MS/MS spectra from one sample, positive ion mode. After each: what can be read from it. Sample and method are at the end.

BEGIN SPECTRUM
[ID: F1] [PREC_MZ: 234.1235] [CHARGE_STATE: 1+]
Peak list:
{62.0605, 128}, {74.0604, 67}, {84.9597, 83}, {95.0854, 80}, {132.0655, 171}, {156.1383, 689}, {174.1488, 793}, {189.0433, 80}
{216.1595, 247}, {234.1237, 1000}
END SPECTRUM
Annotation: Ion formula C12H16N3O2+; adduct and structure open. A better scan would help confirm this. Much of the strong signal is not assigned to this ion. It comes off at 120 s.

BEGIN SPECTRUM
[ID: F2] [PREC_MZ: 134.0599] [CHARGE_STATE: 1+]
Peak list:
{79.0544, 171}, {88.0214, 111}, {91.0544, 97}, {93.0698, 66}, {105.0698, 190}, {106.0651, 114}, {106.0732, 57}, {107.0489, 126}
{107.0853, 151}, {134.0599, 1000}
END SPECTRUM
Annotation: Ion C8H8NO+, likely [M+H]+ of C8H7NO; structure open. It comes off at 120 s.

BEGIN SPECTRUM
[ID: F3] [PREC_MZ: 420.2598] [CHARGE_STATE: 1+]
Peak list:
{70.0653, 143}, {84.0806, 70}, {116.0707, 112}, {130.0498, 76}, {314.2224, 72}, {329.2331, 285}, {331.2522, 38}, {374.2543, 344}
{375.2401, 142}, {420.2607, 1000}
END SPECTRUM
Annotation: Mass differences fit CH2O2 to 374.2543. Small ions: 130.0498 C5H8NO3+, 116.0707 C5H10NO2+, 84.0806 C5H10N+, 70.0653 C4H8N+. Tentative formulas, best first: C20H38NO8+ (score 0.22, explains 57%). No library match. It comes off at 118 s.

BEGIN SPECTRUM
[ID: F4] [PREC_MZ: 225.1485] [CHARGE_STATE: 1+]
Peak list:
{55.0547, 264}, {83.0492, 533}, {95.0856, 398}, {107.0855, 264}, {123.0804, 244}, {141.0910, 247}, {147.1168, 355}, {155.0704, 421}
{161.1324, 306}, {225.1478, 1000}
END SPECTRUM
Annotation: Mass differences fit CH2O2 + H2O to 161.1324. Small ions: 161.1324 C12H17+, 155.0704 C8H11O3+, 147.1168 C11H15+, 141.0910 C8H13O2+, 123.0804 C8H11O+, 107.0855 C8H11+, 95.0856 C7H11+, 83.0492 C5H7O+, 55.0547 C4H7+. No confident formula. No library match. It comes off at 121 s.

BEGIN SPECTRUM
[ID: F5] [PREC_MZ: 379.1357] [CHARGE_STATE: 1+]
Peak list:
{70.0654, 1000} C4H8N+, {72.0811, 109} C4H10N+, {216.0882, 817} C10H10N5O+ loss of C5H9NO5, {231.0982, 180}, {246.0979, 113}, {266.1110, 108} C10H14N6O3+•, {279.1338, 445}, {280.1371, 132}
{286.0930, 417} C13H12N5O3+ loss of C2H7NO3, {379.1371, 263} C15H19N6O6+ precursor
END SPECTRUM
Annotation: Ion C15H19N6O6+, likely [M+H]+ of C15H18N6O6; structure open. A better scan would help confirm this. (p = 0.84). It comes off at 119 s.
Possible structures for C15H18N6O6 [M+H]+ (probability): COC(=O)NC(C(=O)O)C(O)Cc1c(C)nc2n(C)c3nc[nH]c3c(=O)n12 (in silico), p=18%; other, p=82%

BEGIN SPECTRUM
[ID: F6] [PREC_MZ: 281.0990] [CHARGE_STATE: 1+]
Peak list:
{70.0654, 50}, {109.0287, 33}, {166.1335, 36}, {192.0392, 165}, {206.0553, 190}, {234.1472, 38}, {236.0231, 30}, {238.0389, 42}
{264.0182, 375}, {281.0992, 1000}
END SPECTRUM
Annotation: Best ion formula, uncertain: C10H13N6O4+. The call may need more than this one scan. It comes off at 117 s.

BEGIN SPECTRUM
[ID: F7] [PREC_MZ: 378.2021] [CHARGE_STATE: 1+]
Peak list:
{70.0654, 1000} C4H8N+, {72.0810, 121} C4H10N+, {169.1334, 139} C9H17N2O+, {197.1283, 97} C10H17N2O2+ loss of C9H11NO3, {216.0882, 143}, {231.0976, 70} C9H15N2O5+ loss of C10H13N, {279.1335, 652} C14H19N2O4+ loss of C5H9NO, {280.1366, 49}
{286.0934, 59}, {378.2029, 68} C19H28N3O5+ precursor
END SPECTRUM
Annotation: [M+H]+ of C19H27N3O5; a weak lead is Val-Pro-Tyr, CC(C)C(N)C(=O)N1CCCC1C(=O)NC(Cc1ccc(O)cc1)C(=O)O or something close to it. Class: Carboxylic acids and derivatives. (p = 0.66). It comes off at 117 s.
Possible structures for C19H27N3O5 [M+H]+ (probability): Val-Pro-Tyr, CC(C)C(N)C(=O)N1CCCC1C(=O)NC(Cc1ccc(O)cc1)C(=O)O, p=66%; other, p=34%

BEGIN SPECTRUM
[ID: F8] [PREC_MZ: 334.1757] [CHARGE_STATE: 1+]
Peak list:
{70.0654, 923} C4H8N+, {86.0965, 86} C5H12N+, {120.0808, 364} C8H10N+, {130.0643, 30}, {146.0610, 29}, {162.0548, 40} C9H8NO2+ loss of C8H16N2O2, {187.1078, 1000} C8H15N2O3+ loss of C9H9NO, {217.1335, 159} C13H17N2O+ loss of C4H7NO3
{245.1286, 97} C14H17N2O2+ loss of C3H7NO2, {334.1758, 155} C17H24N3O4+ precursor
END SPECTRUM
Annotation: [M+H]+ of C17H23N3O4; probably Phe-Pro-Ala, CC(NC(=O)C1CCCN1C(=O)C(N)Cc1ccccc1)C(=O)O or a near isomer. (p = 0.76). It comes off at 117 s.
Possible structures for C17H23N3O4 [M+H]+ (probability): Phe-Pro-Ala, CC(NC(=O)C1CCCN1C(=O)C(N)Cc1ccccc1)C(=O)O, p=76%; other, p=24%

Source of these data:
Organism or sample type: Homo sapiens
Acquired on: Q Exactive
Preparation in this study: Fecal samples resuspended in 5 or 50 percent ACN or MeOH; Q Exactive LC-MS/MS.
Extract: 5% acetonitrile
Material: feces
Data set: Fecal characterization test dataset
Accession: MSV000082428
